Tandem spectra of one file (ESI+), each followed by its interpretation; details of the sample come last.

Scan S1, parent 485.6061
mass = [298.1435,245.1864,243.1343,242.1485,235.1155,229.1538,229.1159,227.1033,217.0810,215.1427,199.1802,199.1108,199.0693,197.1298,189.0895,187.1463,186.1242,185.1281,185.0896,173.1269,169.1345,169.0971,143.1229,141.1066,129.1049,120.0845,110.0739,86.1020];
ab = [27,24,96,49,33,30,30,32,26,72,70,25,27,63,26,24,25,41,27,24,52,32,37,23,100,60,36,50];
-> Fragments with one fitting formula: 169.0971 C8H13N2O2+. It comes off at 3.8 min.

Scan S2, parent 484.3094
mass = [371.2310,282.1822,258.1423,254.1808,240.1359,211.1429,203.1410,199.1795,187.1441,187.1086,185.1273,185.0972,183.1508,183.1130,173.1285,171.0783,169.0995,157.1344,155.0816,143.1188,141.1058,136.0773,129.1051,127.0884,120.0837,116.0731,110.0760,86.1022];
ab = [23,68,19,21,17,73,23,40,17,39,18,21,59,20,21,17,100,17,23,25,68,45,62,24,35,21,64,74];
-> Ion formula C23H42N5O6+; adduct and structure open. This scan alone may not settle the call. It comes off at 3.4 min.

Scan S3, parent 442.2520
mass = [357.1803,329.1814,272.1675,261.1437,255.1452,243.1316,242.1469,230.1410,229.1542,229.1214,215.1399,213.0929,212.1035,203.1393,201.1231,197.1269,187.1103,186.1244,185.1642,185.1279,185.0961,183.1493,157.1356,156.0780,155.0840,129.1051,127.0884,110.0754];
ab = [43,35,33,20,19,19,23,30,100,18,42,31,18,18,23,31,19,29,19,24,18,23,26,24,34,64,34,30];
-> Unknown. It comes off at 3.2 min.

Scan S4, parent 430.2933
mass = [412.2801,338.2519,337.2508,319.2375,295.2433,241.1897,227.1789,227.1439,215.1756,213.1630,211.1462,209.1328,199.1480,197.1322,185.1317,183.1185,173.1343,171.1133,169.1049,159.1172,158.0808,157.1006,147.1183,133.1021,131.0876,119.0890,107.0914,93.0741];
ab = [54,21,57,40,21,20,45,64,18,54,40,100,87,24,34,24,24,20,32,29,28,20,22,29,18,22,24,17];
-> Ion formula C26H40NO4+; adduct and structure open. It comes off at 5.0 min.

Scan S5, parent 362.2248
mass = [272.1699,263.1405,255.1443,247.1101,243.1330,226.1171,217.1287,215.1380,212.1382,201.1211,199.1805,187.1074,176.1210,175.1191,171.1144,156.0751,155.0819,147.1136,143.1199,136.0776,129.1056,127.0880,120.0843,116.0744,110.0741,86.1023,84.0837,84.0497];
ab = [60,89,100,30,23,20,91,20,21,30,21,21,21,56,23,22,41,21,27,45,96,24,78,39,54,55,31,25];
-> Fragments with one fitting formula: 155.0819 C7H11N2O2+. It comes off at 3.1 min.

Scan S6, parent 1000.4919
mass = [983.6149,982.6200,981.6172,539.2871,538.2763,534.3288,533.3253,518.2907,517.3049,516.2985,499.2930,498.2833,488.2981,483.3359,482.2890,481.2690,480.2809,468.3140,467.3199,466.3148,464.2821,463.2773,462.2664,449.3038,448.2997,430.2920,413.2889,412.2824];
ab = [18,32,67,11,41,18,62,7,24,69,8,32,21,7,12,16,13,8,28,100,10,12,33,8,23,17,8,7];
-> Ion C42H78N7O16S2+, likely [2M+NH4]+ of C21H37N3O8S; structure open. This ion alone may not settle the call. It comes off at 4.9 min.

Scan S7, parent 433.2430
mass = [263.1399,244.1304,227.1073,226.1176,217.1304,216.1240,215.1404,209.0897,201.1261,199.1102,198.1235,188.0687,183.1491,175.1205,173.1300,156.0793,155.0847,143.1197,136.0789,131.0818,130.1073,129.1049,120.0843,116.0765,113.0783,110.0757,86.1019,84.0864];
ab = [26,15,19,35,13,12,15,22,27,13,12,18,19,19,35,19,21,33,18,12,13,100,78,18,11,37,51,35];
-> Fragments with one fitting formula: 131.0818 C5H11N2O2+. It comes off at 3.8 min.

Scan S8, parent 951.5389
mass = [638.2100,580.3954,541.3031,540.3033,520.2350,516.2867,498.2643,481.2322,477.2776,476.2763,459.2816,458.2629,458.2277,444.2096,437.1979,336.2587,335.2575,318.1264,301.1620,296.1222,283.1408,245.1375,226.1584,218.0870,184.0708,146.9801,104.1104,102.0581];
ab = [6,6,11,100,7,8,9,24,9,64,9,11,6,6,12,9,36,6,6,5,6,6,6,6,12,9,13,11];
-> Tentative composition C46H85N2O14P2+. This ion alone may not settle the call. It comes off at 6.1 min.

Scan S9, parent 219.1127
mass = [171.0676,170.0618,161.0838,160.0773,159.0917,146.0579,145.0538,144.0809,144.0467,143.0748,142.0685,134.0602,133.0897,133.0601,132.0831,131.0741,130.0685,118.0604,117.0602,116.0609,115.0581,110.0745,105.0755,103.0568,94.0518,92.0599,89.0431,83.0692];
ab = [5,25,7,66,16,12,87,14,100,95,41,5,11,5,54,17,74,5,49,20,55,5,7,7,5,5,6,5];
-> Tentative composition C12H15N2O2+. This ion alone may not settle the call. Some main peaks are unassigned, so the spectrum may be mixed. It comes off at 3.2 min.

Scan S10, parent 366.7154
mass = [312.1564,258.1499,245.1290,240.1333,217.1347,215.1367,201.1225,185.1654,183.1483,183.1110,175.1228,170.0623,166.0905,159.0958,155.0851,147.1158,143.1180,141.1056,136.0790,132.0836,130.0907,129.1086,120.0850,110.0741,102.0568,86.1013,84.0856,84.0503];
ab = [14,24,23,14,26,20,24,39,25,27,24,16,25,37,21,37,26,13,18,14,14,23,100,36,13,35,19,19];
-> Fragments with one fitting formula: 155.0851 C12H11+, 143.1180 C7H15N2O+. It comes off at 3.5 min.

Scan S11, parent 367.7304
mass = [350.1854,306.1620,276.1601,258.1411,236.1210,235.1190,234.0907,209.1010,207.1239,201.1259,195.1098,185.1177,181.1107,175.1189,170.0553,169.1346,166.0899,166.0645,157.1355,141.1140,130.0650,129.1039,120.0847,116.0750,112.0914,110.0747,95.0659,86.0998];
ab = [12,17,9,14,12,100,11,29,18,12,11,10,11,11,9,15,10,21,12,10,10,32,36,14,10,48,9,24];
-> Fragments with one fitting formula: 130.0650 C9H8N+. It comes off at 3.8 min.

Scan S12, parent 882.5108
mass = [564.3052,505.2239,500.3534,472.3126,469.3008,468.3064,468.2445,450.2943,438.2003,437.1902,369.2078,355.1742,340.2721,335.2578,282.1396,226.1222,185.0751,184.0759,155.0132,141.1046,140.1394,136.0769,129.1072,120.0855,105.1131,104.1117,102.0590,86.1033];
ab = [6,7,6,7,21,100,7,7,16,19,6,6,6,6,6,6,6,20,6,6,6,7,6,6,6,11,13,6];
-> Fragments with one fitting formula: 105.1131 C3H13N4+. It comes off at 6.0 min.

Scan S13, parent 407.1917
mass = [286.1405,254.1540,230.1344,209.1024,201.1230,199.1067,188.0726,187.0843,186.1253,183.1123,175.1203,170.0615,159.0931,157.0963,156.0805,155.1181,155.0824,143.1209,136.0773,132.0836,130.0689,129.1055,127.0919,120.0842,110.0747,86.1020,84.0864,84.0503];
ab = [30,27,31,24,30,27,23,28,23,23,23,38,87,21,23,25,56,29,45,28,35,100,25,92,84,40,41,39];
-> Fragments with one fitting formula: 156.0805 C11H10N+, 155.1181 C8H15N2O+. It comes off at 3.1 min.

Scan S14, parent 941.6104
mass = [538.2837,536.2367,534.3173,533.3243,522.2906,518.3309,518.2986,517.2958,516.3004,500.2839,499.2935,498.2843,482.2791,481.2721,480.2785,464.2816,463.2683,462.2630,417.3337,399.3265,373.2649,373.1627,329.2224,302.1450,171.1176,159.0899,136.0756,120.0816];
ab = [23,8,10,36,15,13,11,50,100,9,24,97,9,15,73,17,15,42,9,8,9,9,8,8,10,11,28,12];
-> Fragments with one fitting formula: 171.1176 C13H15+, 136.0756 C8H10NO+. Often a marker: 136.0756 (tyrosine immonium); isomers are possible. It comes off at 5.4 min.

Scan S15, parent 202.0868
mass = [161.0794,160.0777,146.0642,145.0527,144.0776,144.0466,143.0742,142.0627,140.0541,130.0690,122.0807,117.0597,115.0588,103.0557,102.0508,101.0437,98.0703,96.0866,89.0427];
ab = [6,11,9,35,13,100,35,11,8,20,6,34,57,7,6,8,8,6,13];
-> Neutral losses: C2H2O to 160.0777. Fragments with one fitting formula: 122.0807 C4H12NO3+. It comes off at 3.2 min.

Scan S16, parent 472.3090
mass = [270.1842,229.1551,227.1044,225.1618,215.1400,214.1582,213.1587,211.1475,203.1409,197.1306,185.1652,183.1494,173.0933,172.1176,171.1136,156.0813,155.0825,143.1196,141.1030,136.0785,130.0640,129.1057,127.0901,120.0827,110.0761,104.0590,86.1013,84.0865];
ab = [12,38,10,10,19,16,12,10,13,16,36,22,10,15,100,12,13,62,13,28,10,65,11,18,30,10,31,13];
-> Fragments with one fitting formula: 156.0813 C11H10N+, 141.1030 C7H13N2O+. It comes off at 3.4 min.

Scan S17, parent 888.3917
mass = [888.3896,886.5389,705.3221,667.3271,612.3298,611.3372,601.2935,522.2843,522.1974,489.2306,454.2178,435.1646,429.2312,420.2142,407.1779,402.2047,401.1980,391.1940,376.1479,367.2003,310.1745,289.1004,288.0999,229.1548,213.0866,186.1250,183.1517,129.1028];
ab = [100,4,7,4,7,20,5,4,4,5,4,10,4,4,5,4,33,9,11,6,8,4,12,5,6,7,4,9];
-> Fragments with one fitting formula: 129.1028 C6H13N2O+. It comes off at 3.7 min.

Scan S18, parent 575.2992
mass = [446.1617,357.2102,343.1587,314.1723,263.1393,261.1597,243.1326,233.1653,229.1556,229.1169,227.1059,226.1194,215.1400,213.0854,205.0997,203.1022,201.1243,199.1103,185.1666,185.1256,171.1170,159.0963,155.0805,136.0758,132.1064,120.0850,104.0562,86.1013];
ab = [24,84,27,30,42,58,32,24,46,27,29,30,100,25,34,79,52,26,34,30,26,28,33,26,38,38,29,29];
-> Fragments with one fitting formula: 171.1170 C13H15+, 136.0758 C8H10NO+. Often a marker: 136.0758 (tyrosine immonium); isomers are possible. It comes off at 3.8 min.

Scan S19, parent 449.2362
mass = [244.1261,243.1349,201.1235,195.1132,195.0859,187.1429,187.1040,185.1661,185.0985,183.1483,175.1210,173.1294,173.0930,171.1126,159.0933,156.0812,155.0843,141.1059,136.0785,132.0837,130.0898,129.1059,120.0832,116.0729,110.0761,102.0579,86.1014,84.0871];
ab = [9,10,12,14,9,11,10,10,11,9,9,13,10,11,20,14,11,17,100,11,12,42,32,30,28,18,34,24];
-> Tentative composition C22H33N4O6+. This scan alone may not settle the call. Some main peaks are unassigned, so the spectrum may be mixed. It comes off at 3.2 min.

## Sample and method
Source: Mus musculus
Mass spectrometer: maXis 4G
Extract: methanol-water (7:3)
Material: duodenum
Treatment: glycocholic acid gavage
Title: Bile acids gavage experiment
Tags: bile acids, mice
